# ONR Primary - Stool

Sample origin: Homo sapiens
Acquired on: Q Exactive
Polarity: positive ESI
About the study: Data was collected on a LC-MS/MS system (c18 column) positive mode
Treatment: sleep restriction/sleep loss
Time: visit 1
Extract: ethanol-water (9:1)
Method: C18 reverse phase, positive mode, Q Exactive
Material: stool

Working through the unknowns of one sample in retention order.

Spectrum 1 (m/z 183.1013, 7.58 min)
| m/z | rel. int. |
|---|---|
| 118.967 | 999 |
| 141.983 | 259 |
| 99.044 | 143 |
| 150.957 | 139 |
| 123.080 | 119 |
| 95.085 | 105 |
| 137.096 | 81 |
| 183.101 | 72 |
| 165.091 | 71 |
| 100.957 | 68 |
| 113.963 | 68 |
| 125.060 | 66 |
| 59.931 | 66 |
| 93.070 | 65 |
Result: Composition C10H15O3+; not identified further. Some main peaks are unassigned, so the spectrum may be mixed.

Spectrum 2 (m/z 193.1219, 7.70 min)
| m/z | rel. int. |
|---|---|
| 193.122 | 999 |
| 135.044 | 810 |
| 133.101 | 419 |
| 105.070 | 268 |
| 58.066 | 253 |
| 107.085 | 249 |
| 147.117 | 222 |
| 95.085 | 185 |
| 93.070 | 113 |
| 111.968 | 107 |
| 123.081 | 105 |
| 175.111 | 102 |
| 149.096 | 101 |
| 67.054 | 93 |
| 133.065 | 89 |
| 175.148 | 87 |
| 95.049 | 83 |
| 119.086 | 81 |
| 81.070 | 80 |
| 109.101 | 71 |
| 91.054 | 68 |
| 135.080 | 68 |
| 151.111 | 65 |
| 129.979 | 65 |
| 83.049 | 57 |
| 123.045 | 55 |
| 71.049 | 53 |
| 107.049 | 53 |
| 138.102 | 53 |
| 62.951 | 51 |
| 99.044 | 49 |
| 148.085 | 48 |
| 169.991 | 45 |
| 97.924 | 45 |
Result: Likely formula C12H16O2 ([M+H]+, ion C12H17O2+).
Peaks: 67.054 C5H7+ | 71.049 C4H7O+ | 81.070 C6H9+ | 83.049 C5H7O+ | 91.054 C7H7+ | 93.070 C7H9+ | 95.049 C6H7O+ | 95.085 C7H11+ | 99.044 C5H7O2+ | 105.070 C8H9+ | 107.049 C7H7O+ | 107.085 C8H11+ | 109.101 C8H13+ | 119.086 C9H11+ | 123.045 C7H7O2+ | 133.065 C9H9O+ | 133.101 C10H13+ | 135.044 C8H7O2+ | 147.117 C11H15+ | 149.096 C10H13O+ | 151.111 C10H15O+ | 175.111 C12H15O+ | 193.122 precursor

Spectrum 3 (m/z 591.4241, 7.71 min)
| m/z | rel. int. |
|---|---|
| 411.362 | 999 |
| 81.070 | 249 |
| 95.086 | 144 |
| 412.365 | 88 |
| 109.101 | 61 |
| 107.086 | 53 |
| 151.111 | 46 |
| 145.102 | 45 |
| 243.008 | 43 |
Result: Likely formula C35H58O7 ([M+H]+, ion C35H59O7+).
Peaks: 81.070 C6H9+ | 95.086 C7H11+ | 107.086 C8H11+ | 109.101 C8H13+ | 145.102 C11H13+ | 151.111 C10H15O+ | 411.362 C29H47O+
Candidates for C35H58O7 [M+H]+, with the chance of each: CCC(CCC(C)C1CCC2C3C(=O)C=C4CC(OC5OC(CO)C(O)C(O)C5O)CCC4(C)C3CCC12C)C(C)C 0.13 | something else 0.87

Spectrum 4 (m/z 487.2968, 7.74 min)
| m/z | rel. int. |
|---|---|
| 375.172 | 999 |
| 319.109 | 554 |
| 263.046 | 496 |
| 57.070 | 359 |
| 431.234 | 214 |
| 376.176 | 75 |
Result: Tentatively CC(C)(C)c1cc2c(c(C(C)(C)C)c1)OP(=O)(O)Oc1c(cc(C(C)(C)C)cc1C(C)(C)C)C2 (C29H43O4P, [M+H]+). Likely class: Organic phosphoric acids and derivatives.
Peaks: 57.070 C4H9+ | 263.046 C13H12O4P+ | 319.109 C17H20O4P+ | 375.172 C21H28O4P+ | 431.234 C25H36O4P+
Candidates for C29H43O4P [M+H]+, with the chance of each: CC(C)(C)c1cc2c(c(C(C)(C)C)c1)OP(=O)(O)Oc1c(cc(C(C)(C)C)cc1C(C)(C)C)C2 0.53 | CC(C)(C)c1ccc2c(C(C)(C)C)c1Cc1c(C(C)(C)C)ccc(c1C(C)(C)C)OP(=O)(O)O2 0.04 | COP1(=O)Oc2c(cc(C(C)(C)C)cc2C(C)(C)C)-c2cc(C(C)(C)C)cc(C(C)(C)C)c2O1 0.04 | CC(C)(C)c1cc2c(c(C(C)(C)C)c1)Cc1c(cc(C(C)(C)C)cc1C(C)(C)C)OP(=O)(O)O2 0.04 | something else 0.35

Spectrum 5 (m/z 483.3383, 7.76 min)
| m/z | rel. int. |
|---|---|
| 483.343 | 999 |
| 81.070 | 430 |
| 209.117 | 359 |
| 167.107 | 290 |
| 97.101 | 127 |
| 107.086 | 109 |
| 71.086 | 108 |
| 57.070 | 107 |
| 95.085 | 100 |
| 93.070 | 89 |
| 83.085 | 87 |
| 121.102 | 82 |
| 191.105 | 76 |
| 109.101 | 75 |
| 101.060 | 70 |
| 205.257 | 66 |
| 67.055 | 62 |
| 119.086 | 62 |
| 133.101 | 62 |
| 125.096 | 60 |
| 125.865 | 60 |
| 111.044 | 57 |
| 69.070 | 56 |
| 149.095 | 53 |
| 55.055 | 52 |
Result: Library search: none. Formula: undetermined. Low-mass fragments fit 167.107 C10H15O2+, 133.101 C10H13+, 119.086 C9H11+, 111.044 C6H7O2+, 109.101 C8H13+, 107.086 C8H11+, 101.060 C5H9O2+, 97.101 C7H13+, 95.085 C7H11+, 93.070 C7H9+, 83.085 C6H11+, 81.070 C6H9+, 71.086 C5H11+, 69.070 C5H9+, 67.055 C5H7+, 57.070 C4H9+.

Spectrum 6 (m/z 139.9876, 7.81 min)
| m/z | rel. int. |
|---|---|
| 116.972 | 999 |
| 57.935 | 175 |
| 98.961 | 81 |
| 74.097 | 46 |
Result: Likely inorganic or metal-containing ion. A better scan would help confirm this.

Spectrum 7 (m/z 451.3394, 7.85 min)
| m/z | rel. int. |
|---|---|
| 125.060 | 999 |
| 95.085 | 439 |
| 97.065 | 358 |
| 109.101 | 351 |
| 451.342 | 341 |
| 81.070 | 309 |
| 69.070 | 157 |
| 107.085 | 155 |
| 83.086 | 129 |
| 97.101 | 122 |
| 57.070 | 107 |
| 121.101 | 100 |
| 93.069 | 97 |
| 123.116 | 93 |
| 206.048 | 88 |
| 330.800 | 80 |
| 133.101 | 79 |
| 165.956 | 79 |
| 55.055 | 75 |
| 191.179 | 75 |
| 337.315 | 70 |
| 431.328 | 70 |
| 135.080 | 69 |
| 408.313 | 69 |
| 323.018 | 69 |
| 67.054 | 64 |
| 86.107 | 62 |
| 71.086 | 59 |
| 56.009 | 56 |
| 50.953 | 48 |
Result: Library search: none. Candidate ion formulas, none certain: C27H47O5+ (score 0.36, explains 82%). Low-mass fragments fit 133.101 C10H13+, 125.060 C7H9O2+, 123.116 C9H15+, 109.101 C8H13+, 107.085 C8H11+, 97.101 C7H13+, 97.065 C6H9O+, 95.085 C7H11+, 93.069 C7H9+, 83.086 C6H11+, 81.070 C6H9+, 71.086 C5H11+, 69.070 C5H9+, 67.054 C5H7+, 57.070 C4H9+, 55.055 C4H7+.

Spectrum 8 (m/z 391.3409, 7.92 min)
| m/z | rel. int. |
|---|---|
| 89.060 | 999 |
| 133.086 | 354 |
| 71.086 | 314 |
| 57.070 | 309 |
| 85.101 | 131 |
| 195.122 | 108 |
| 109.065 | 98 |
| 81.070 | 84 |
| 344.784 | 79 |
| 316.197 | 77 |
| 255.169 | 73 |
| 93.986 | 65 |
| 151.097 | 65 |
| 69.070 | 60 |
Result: [M+H]+ of C22H46O5; a weak lead is 2-[2-[2-(2-tetradecoxyethoxy)ethoxy]ethoxy]ethanol, CCCCCCCCCCCCCCOCCOCCOCCOCCO or something close to it. Likely class: Organooxygen compounds.
Peaks: 57.070 C4H9+ | 69.070 C5H9+ | 71.086 C5H11+ | 81.070 C6H9+ | 85.101 C6H13+ | 109.065 C7H9O+ | 195.122 C8H19O5+
Candidates for C22H46O5 [M+H]+, with the chance of each: 2-[2-[2-(2-tetradecoxyethoxy)ethoxy]ethoxy]ethanol, CCCCCCCCCCCCCCOCCOCCOCCOCCO 0.64 | something else 0.36

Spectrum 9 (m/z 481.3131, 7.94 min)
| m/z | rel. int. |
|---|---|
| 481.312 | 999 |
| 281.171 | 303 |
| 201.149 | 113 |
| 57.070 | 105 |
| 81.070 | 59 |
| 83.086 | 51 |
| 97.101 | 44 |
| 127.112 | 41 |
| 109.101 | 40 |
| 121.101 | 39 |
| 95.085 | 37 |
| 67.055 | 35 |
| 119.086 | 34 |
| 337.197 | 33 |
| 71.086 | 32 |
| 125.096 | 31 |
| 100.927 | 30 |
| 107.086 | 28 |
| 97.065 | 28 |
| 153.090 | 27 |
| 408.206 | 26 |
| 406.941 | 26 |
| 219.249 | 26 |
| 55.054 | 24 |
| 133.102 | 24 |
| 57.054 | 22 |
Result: Best ion formula, uncertain: C25H46NaO7+. The call may need more than this one scan.
Peaks: 55.054 C4H7+ | 57.070 C4H9+ | 67.055 C5H7+ | 71.086 C5H11+ | 81.070 C6H9+ | 83.086 C6H11+ | 95.085 C7H11+ | 97.065 C6H9O+ | 97.101 C7H13+ | 107.086 C8H11+ | 109.101 C8H13+ | 119.086 C9H11+ | 127.112 C8H15O+ | 133.102 C10H13+ | 153.090 C9H13O2+ | 201.149 C11H21O3+ | 281.171 C14H26NaO4+ | 481.312 precursor

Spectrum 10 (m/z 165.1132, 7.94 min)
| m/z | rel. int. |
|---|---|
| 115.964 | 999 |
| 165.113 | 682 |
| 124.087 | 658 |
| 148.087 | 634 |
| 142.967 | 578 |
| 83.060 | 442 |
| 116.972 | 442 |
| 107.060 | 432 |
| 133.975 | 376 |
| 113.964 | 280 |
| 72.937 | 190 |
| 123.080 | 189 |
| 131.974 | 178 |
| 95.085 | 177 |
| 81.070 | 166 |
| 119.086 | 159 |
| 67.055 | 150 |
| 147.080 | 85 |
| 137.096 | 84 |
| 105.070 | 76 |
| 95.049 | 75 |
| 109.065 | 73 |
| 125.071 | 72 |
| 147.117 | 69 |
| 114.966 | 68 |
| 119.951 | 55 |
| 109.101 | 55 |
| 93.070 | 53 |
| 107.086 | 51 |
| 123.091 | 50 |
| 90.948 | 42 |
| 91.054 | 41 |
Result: Best ion formula, uncertain: C8H13N4+.

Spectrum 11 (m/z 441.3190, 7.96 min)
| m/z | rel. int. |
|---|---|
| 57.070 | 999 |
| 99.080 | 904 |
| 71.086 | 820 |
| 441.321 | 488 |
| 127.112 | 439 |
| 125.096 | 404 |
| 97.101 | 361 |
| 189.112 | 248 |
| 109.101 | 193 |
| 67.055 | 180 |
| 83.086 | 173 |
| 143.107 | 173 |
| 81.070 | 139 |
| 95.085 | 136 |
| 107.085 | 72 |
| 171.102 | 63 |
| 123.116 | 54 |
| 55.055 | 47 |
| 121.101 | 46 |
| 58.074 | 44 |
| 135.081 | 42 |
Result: Best ion formula, uncertain: C25H45O6+.
Peaks: 55.055 C4H7+ | 57.070 C4H9+ | 67.055 C5H7+ | 71.086 C5H11+ | 81.070 C6H9+ | 83.086 C6H11+ | 95.085 C7H11+ | 97.101 C7H13+ | 99.080 C6H11O+ | 107.085 C8H11+ | 109.101 C8H13+ | 123.116 C9H15+ | 127.112 C8H15O+ | 143.107 C8H15O2+ | 171.102 C9H15O3+ | 189.112 C9H17O4+ | 441.321 precursor

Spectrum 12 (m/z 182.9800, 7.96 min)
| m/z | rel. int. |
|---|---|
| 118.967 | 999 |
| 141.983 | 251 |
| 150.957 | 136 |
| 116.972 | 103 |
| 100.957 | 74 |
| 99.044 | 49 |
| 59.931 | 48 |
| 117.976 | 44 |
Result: Likely inorganic or metal-containing ion.

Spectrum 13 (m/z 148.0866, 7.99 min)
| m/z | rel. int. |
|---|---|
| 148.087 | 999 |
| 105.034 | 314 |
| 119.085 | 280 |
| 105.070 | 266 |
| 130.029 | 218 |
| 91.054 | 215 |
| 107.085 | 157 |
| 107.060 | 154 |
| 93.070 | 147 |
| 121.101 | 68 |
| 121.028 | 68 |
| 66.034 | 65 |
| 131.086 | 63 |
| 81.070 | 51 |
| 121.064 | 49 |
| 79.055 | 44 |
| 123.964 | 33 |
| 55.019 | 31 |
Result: Best ion formula, uncertain: C8H10N3+.

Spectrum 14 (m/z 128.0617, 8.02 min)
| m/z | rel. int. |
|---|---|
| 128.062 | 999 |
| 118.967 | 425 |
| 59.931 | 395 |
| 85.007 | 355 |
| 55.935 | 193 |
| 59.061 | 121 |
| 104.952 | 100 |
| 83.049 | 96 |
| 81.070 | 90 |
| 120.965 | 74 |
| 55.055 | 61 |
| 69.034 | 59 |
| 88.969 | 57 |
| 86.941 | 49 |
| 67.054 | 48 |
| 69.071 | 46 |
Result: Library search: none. Formula: undetermined. Low-mass fragments fit 67.054 C5H7+.

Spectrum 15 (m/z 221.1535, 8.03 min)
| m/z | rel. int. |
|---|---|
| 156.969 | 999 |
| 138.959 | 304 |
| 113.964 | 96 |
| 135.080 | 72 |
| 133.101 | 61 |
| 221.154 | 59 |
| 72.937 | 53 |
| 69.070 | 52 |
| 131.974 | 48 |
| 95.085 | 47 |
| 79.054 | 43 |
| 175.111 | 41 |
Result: Best ion formula, uncertain: C14H21O2+. Some main peaks are unassigned, so the spectrum may be mixed.

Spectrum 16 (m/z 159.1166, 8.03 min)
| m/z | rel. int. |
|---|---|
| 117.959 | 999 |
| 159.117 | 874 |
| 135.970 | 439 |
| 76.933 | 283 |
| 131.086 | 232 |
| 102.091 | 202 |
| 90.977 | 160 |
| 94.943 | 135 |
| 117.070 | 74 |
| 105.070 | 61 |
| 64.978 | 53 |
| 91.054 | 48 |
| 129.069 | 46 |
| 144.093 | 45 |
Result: Composition C12H15+; not identified further. Possibly formed in the source. Some main peaks are unassigned, so the spectrum may be mixed.
